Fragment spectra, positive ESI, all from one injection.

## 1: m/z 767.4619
79.0544 3
81.0336 5 C5H5O+
83.0492 3
87.0441 24 C4H7O2+
89.0597 100 C4H9O2+ (piece *CCOCCO)
103.0390 5 C4H7O3+
131.0703 5 C6H11O3+
133.0859 52
177.1121 10 C8H17O4+ (piece *CCOCCOCCOCCO)
447.3478 3
Annotation?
[M+H]+ of C34H70O18, probably HO-PEG17-OH, OCCOCCOCCOCCOCCOCCOCCOCCOCCOCCOCCOCCOCCOCCOCCOCCOCCO. Likely class: Organooxygen compounds. Estimated probability 0.79. Retention 199 s.
Candidates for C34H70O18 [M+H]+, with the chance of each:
HO-PEG17-OH, OCCOCCOCCOCCOCCOCCOCCOCCOCCOCCOCCOCCOCCOCCOCCOCCOCCO, p=0.79
something else, p=0.21

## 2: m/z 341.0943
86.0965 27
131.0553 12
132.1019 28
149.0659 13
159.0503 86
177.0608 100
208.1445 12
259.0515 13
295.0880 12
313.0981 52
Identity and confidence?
Precursor loses CH2O2 to 295.0880. Low-mass fragments fit 132.1019 C6H14NO2+, 86.0965 C5H12N+. No formula scored well. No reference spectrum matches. Retention 25 s.

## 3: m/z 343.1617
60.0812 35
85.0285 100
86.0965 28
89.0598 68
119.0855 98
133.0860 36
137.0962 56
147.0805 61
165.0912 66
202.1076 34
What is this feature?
Low-mass fragments fit 137.0962 C9H13O+, 119.0855 C9H11+, 89.0598 C4H9O2+, 86.0965 C5H12N+, 85.0285 C4H5O2+, 60.0812 C3H10N+. No formula scored well. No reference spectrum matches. Retention 182 s.

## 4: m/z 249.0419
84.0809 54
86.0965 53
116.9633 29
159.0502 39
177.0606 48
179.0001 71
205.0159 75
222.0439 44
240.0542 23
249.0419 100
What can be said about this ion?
Ranked ion formulas (unconfirmed): C12H10ClN2O2+ (score 0.50, explains 39%). The first would be C12H9ClN2O2 as [M+H]+. Under C12H10ClN2O2+: fragments: 205.0159 C10H6ClN2O+, 179.0001 C8H4ClN2O+. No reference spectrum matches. Retention 29 s.

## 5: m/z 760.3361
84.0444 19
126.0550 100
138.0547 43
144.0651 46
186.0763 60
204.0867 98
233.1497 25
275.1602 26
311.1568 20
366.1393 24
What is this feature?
Low-mass fragments fit 144.0651 C6H10NO3+, 126.0550 C6H8NO2+, 84.0444 C4H6NO+. No formula scored well. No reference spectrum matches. Retention 60 s.

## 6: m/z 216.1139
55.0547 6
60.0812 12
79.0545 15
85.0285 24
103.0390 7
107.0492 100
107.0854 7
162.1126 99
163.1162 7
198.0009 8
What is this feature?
Low-mass fragments fit 107.0854 C8H11+, 107.0492 C7H7O+, 79.0545 C6H7+, 60.0812 C3H10N+, 55.0547 C4H7+. No formula scored well. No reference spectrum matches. Retention 176 s.

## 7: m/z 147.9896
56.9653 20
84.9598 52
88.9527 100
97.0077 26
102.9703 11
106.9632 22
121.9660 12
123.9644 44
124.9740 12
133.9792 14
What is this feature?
Likely inorganic or metal-containing ion. Estimated probability 0.80. Retention 111 s.

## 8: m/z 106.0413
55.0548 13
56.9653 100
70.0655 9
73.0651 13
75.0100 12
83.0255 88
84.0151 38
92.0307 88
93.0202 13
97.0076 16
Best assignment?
Low-mass fragments fit 70.0655 C4H8N+, 55.0548 C4H7+. No formula scored well. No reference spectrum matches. Retention 37 s.

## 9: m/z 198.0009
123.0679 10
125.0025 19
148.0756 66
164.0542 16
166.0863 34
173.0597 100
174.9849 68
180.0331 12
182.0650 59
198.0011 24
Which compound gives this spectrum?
No formula scored well. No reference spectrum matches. Retention 210 s.

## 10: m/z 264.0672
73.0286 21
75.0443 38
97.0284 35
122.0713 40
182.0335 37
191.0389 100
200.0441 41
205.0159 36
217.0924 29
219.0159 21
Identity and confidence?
Low-mass fragments fit 97.0284 C5H5O2+, 73.0286 C3H5O2+. No formula scored well. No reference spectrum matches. Retention 32 s.

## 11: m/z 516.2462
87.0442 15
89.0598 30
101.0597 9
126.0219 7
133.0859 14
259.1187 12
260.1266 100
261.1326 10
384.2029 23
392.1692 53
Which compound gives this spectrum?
Precursor loses C5H8O4 to 384.2029. Low-mass fragments fit 101.0597 C5H9O2+, 89.0598 C4H9O2+, 87.0442 C4H7O2+. No formula scored well. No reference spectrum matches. Retention 207 s.

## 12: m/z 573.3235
70.0655 52 C4H8N+
89.0598 58 C4H9O2+
114.0663 82 C4H8N3O+
116.0705 67 C5H10NO2+
133.0860 43
160.0430 33
217.1184 61 C9H17N2O4+
249.1166 21
263.1409 100 C17H17N3+•
344.1677 23 C11H26N3O9+
Identity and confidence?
Ion formula probably C25H45N6O9+. This scan alone may not settle the call. Estimated probability 0.74. Retention 162 s.

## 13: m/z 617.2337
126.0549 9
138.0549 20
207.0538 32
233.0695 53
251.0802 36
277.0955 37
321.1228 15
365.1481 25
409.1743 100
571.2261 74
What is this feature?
Low-mass fragments fit 138.0549 C7H8NO2+, 126.0549 C6H8NO2+. No formula scored well. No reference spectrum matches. Retention 136 s.

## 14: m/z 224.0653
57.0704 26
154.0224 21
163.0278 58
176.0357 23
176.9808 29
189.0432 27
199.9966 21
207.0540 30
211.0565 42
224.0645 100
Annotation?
No formula scored well. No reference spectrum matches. Retention 145 s.

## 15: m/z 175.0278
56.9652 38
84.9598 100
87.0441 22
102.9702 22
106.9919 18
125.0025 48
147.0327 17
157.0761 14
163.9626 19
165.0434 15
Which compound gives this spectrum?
Precursor loses CO to 147.0327. Low-mass fragments fit 87.0441 C4H7O2+. No formula scored well. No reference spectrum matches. Retention 73 s.

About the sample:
Organism: Homo sapiens
Acquired on: Q Exactive
Study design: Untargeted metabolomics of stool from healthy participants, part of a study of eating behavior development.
Method: C18 RP-UHPLC, Q Exactive, positive mode
Extract: ethanol-water (9:1)
Clinical group: healthy
Material: stool
Study: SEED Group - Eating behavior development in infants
Tags: Metabolomics
